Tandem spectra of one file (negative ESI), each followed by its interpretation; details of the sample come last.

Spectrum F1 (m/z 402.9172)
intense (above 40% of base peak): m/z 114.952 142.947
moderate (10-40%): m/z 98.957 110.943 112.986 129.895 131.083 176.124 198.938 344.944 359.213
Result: Likely inorganic or metal-containing ion.

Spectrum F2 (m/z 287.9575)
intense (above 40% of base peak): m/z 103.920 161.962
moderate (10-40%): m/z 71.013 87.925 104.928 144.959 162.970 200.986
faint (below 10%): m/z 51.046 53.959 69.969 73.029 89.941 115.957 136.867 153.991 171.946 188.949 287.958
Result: Likely inorganic or metal-containing ion.

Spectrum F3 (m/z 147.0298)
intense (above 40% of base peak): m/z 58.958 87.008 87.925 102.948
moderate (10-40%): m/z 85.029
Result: Ion formula C5H7O5-; adduct and structure open. Much of the strong signal is not assigned to this ion.

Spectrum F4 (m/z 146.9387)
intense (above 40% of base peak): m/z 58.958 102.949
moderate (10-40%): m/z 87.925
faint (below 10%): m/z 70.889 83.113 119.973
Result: Likely inorganic or metal-containing ion.

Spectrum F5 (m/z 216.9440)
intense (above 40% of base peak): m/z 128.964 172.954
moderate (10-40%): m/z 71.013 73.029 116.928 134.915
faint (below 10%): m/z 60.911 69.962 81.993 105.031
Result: Likely inorganic or metal-containing ion.

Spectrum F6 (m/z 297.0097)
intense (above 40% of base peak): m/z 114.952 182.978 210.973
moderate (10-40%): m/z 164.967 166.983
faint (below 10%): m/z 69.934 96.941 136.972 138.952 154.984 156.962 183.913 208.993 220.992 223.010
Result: Likely inorganic or metal-containing ion.

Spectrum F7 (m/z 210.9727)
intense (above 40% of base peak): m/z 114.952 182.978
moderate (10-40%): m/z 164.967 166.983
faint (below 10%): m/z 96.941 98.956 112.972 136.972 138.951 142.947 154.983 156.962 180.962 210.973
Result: Likely inorganic or metal-containing ion.

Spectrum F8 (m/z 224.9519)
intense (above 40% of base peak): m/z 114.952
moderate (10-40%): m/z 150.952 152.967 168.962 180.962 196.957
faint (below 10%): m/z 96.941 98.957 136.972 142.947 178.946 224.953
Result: Likely inorganic or metal-containing ion.
